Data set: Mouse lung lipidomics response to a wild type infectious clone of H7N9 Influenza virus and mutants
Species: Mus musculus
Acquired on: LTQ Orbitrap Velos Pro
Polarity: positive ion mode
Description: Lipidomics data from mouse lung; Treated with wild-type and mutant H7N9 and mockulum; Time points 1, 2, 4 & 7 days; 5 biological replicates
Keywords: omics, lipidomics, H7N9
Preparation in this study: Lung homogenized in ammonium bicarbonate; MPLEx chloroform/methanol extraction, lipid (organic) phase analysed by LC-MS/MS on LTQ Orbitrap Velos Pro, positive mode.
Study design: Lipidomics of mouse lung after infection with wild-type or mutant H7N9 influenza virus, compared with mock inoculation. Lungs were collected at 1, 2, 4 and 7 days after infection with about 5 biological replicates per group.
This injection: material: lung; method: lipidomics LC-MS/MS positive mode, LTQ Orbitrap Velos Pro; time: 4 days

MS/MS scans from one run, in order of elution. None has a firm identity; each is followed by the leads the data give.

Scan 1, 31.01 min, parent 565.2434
565.2446 | 59 (precursor); 509.1815 | 100 (C25H35O7P2+ (C4H8 lost)); 453.1197 | 64 (C21H27O7P2+); 397.0578 | 14 (C17H19O7P2+); 377.0890 | 21 (C15H23O7P2+); 335.1747 | 21 (C19H28O3P+); 297.1233 | 10 (C15H22O4P+); 279.1126 | 67 (C15H20O3P+);
271.2040 | 46 (C19H27O+); 243.1725 | 8 (C17H23O+); 241.0607 | 10 (C11H14O4P+); 231.0767 | 3; 223.0503 | 77 (C11H12O3P+); 215.1416 | 39 (C15H19O+); 213.1620 | 9 (C16H21+); 205.0401 | 3;
197.1306 | 3; 193.0399 | 7; 175.0143 | 5 (C6H8O4P+); 159.0793 | 13 (C11H11O+); 147.1162 | 4
Interpretation: Best ion formula, uncertain: C29H43O7P2+. Confidence 0.58.

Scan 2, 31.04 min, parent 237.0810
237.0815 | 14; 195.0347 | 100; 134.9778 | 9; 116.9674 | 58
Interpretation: Probably not a sample metabolite as such: calcium adduct ion, CaC8H21O3S+. Confidence 0.93.

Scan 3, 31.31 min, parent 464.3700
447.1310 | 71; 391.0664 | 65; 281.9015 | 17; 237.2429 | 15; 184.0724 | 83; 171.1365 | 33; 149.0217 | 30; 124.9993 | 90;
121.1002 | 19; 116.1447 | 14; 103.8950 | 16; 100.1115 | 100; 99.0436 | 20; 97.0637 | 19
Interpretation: By mass alone: 121.1002 C9H13+, 100.1115 C6H14N+, 99.0436 C5H7O2+.

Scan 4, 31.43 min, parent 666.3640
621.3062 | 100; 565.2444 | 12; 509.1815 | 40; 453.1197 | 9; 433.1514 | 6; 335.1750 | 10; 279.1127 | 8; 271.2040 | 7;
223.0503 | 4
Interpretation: Mass differences fit C2H7N to 621.3062. Formula candidates: C35H58NO7P2+ (100% of fragment height).

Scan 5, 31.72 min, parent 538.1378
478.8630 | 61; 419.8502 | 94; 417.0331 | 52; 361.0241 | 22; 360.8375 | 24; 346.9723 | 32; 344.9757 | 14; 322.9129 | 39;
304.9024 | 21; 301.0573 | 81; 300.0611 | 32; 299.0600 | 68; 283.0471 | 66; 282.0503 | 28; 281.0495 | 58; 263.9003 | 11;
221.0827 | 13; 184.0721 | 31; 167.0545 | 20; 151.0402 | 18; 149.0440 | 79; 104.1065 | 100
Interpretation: By mass alone: 149.0440 C5H9O5+, 104.1065 C5H14NO+.

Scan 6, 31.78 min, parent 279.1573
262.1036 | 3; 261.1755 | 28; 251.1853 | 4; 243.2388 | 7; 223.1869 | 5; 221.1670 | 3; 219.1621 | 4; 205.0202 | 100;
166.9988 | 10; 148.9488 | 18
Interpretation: Ion formula C16H23O4+; adduct and structure open. A better scan would help confirm this. Some main peaks are unassigned, so the spectrum may be mixed.

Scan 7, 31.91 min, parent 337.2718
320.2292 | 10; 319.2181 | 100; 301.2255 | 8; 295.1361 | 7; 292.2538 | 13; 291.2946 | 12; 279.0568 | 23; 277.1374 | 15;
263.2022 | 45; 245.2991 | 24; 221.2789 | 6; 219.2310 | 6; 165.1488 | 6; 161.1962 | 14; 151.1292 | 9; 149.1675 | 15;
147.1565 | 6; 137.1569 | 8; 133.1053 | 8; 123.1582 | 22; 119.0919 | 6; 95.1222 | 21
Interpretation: Best ion formula, uncertain: C21H37O3+. Some main peaks are unassigned, so the spectrum may be mixed.

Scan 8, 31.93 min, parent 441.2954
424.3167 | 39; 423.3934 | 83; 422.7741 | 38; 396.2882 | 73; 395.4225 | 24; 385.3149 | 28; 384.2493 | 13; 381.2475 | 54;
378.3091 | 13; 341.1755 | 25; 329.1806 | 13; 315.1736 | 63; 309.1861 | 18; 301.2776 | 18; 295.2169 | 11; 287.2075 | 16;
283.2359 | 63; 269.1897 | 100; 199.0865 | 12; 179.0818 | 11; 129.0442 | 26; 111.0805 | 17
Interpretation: By mass alone: 129.0442 C8H5N2+, 111.0805 C7H11O+.

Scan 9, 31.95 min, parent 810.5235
793.6667 | 3; 792.5913 | 21; 751.7263 | 13; 750.6353 | 6; 723.4963 | 10; 712.6619 | 5; 626.4509 | 5 (C35H65NO6P+); 625.5265 | 100 (C38H74O4P+);
603.6818 | 9; 455.2470 | 3; 207.9611 | 7; 183.9624 | 15 (C2H3NO7P+)
Interpretation: Best ion formula, uncertain: C44H77NO10P+. Confidence 0.52.

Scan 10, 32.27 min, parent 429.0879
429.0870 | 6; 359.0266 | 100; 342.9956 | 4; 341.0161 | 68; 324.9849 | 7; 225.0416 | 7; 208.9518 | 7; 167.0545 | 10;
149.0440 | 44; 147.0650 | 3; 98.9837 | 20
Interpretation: Reads as siloxane background ion. Confidence 0.95.

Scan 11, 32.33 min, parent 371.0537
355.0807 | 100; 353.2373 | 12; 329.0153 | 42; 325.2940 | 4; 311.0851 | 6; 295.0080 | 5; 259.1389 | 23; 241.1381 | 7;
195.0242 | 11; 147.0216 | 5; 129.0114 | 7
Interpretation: Reads as metal adduct ion. A better scan would help confirm this. Confidence 0.58.

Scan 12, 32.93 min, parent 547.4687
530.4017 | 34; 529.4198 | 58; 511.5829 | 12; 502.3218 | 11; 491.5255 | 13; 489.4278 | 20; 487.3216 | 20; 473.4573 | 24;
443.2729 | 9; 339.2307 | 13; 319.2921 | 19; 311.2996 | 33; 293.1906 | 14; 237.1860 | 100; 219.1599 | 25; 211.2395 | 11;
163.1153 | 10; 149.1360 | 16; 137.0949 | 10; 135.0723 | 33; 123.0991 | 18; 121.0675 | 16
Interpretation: Ion formula C35H63O4+; adduct and structure open. A better scan would help confirm this.

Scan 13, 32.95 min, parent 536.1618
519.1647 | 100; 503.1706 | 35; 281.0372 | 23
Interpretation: Reads as siloxane background ion. A better scan would help confirm this. Confidence 0.93.

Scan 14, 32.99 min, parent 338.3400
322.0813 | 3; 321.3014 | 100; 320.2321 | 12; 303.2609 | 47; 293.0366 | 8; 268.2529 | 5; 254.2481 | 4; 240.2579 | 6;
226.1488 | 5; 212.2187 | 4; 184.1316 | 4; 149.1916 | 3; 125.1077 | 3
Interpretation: Best ion formula, uncertain: C22H44NO+.

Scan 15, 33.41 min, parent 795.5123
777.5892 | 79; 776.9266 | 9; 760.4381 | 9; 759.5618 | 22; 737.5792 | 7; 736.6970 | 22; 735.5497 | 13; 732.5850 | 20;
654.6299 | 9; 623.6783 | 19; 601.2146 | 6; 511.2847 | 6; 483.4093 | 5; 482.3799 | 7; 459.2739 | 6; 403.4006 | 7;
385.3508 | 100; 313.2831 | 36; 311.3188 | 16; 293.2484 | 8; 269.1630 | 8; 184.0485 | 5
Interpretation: Ion formula C44H76O10P+; adduct and structure open. A better scan would help confirm this. Some main peaks are unassigned, so the spectrum may be mixed.

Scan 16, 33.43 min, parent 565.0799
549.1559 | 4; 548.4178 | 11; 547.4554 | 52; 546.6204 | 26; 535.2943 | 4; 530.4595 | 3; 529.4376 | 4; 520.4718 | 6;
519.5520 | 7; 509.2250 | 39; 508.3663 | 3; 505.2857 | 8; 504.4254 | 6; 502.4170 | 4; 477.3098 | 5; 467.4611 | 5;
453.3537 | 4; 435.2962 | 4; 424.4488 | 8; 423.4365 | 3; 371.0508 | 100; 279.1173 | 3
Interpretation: Best ion formula, uncertain: C16H27N2O16P2+.

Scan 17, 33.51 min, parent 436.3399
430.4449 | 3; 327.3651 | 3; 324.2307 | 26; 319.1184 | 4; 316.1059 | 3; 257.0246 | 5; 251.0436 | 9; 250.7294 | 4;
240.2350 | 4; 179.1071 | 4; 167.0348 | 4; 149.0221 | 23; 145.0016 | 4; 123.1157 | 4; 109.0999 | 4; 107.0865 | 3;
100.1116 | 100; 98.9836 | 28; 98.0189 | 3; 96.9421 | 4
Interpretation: By mass alone: 100.1116 C6H14N+. Formula candidates: C26H46NO4+ (29% of fragment height).

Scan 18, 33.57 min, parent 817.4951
799.5975 | 35; 798.7034 | 6; 645.5753 | 7; 632.6534 | 25; 631.7390 | 4; 505.2507 | 28 (C22H43NaO9P+); 434.1370 | 4; 433.2551 | 100;
415.2841 | 5; 313.2225 | 5; 184.0520 | 5
Interpretation: Best ion formula, uncertain: C44H75NaO10P+.

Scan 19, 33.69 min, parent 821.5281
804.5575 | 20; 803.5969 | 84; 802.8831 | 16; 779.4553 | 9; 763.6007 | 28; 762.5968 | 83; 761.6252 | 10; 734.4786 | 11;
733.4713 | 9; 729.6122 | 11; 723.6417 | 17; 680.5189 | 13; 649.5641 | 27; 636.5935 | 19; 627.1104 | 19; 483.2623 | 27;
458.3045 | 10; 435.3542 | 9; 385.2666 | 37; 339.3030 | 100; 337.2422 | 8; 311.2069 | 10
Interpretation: Best ion formula, uncertain: C46H78O10P+. A better scan would help confirm this. Some main peaks are unassigned, so the spectrum may be mixed.

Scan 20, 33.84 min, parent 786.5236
768.5465 | 19; 767.5986 | 3; 756.6646 | 3; 751.5785 | 3; 743.6459 | 3; 730.3185 | 3; 728.4308 | 7; 727.6072 | 6;
726.5081 | 4; 723.7411 | 4; 710.4772 | 4; 697.6179 | 3; 670.5333 | 4; 645.6807 | 8; 614.5255 | 3; 601.5413 | 100 (C39H71NO3+•);
568.2776 | 4; 183.9895 | 41
Interpretation: Best ion formula, uncertain: C42H77NO10P+. Confidence 0.59.

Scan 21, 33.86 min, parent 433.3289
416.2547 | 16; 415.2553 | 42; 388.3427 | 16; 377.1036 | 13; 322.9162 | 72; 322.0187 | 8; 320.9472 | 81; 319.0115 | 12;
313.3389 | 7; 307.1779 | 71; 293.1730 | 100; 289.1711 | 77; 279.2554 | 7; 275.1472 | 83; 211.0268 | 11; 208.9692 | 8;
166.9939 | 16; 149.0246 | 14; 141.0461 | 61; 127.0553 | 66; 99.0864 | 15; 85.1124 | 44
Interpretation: Best ion formula, uncertain: C27H45O4+. Some main peaks are unassigned, so the spectrum may be mixed.

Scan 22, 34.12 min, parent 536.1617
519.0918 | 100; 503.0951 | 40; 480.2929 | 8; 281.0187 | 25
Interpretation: Reads as siloxane background ion. A better scan would help confirm this. Confidence 0.93.
